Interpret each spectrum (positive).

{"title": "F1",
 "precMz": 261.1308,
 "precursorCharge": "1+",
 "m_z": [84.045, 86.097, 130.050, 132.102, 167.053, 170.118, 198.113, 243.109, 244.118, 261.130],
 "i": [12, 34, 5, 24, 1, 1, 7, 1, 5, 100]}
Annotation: Fragments with one fitting formula: 132.102 C6H14NO2+, 86.097 C5H12N+, 84.045 C4H6NO+. Possible markers: 86.097 (leucine or isoleucine immonium), 84.045 (glutamate or glutamine fragment). RT = 150 s

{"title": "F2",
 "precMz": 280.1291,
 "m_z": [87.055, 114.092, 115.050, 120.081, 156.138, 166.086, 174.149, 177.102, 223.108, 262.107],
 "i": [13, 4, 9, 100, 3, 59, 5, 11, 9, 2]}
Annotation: [M+H]+ of C13H17N3O4; probably Gly-Gly-Phe, NCC(=O)NCC(=O)NC(Cc1ccccc1)C(=O)O or a near isomer. Estimated probability 0.74. RT = 156 s.
Chance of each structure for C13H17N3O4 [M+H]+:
  Gly-Gly-Phe, NCC(=O)NCC(=O)NC(Cc1ccccc1)C(=O)O (0.74)
  none of these (0.26)
Fragment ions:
  223.108 = C11H15N2O3+ loss of C2H3NO
  177.102 = C10H13N2O+
  166.086 = C9H12NO2+
  120.081 = C8H10N+
  115.050 = C4H7N2O2+
  87.055 = C3H7N2O+

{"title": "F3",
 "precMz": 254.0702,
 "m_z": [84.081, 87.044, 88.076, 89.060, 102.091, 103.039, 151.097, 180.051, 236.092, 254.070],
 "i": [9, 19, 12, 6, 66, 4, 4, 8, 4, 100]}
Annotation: Fragments with one fitting formula: 151.097 C6H15O4+, 103.039 C4H7O3+, 102.091 C5H12NO+, 89.060 C4H9O2+, 88.076 C4H10NO+, 87.044 C4H7O2+, 84.081 C5H10N+. RT = 157 s

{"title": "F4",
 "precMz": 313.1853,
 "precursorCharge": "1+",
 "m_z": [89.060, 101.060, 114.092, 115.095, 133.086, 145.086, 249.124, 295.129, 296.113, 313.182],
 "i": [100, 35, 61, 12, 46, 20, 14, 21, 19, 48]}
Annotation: C13H29O8+; most likely C13H28O8 as [M+H]+. No structure assigned. A better scan would help confirm this. Estimated probability 0.72. RT = 162 s.
Fragment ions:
  145.086 = C7H13O3+
  133.086 = C6H13O3+
  101.060 = C5H9O2+
  89.060 = C4H9O2+

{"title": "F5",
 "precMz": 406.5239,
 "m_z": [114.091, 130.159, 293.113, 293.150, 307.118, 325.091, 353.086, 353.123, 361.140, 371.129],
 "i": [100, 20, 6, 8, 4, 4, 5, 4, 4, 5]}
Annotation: Fragments with one fitting formula: 130.159 C8H20N+, 114.091 C6H12NO+. RT = 164 s

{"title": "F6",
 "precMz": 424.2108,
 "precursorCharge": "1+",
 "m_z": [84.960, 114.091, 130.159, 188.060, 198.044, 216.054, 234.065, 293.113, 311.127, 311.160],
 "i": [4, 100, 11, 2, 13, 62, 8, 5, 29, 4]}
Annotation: Fragments with one fitting formula: 130.159 C8H20N+, 114.091 C6H12NO+. RT = 164 s

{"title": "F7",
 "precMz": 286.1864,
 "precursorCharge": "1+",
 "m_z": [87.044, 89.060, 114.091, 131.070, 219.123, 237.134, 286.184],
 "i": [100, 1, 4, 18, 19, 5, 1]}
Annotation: C11H28NO7+; most likely C11H24O7 as [M+NH4]+. No structure assigned. Estimated probability 0.71. RT = 165 s.
Chance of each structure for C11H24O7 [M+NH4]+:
  COC(O)COCCOCCOCCOCCO (0.15)
  none of these (0.85)
Fragment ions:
  286.184 = precursor
  237.134 = C10H21O6+ loss of CH7NO
  219.123 = C10H19O5+ loss of CH9NO2
  131.070 = C6H11O3+
  87.044 = C4H7O2+

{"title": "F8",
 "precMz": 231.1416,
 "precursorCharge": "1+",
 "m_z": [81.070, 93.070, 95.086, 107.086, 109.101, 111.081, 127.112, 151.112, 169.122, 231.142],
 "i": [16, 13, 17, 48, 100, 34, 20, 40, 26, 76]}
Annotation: Ion formula C12H23O2S+; adduct and structure open. A better scan would help confirm this. Estimated probability 0.97. RT = 168 s.
Fragment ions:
  231.142 = precursor
  169.122 = C10H17O2+ loss of C2H6S
  151.112 = C10H15O+ loss of C2H8OS
  127.112 = C8H15O+
  111.081 = C7H11O+
  109.101 = C8H13+
  107.086 = C8H11+
  95.086 = C7H11+
  93.070 = C7H9+
  81.070 = C6H9+

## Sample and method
Source given for the study: environmental samples
Instrument: Q Exactive
Study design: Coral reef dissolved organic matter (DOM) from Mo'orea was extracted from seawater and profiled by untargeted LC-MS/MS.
Method: Q Exactive LC-MS/MS, PPL extract
Material: seawater DOM (PPL extract)
Setting: coral reef, Mo'orea
Study: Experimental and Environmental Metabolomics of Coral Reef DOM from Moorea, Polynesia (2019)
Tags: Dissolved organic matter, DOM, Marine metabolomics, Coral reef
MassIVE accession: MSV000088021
